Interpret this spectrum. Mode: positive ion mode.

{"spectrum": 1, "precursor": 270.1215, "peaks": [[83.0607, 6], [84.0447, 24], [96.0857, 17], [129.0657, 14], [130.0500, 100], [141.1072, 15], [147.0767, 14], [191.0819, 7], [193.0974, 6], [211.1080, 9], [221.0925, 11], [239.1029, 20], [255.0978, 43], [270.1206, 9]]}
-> Fragments with one fitting formula: 147.0767 C5H11N2O3+, 129.0657 C5H9N2O2+, 84.0447 C4H6NO+, 83.0607 C4H7N2+. Possible markers: 84.0447 (glutamate or glutamine fragment). The spectrum may be mixed. Retention time: 340 s. Energy setting: 30.

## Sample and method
MS platform: Thermo Scientific Q Exactive Plus
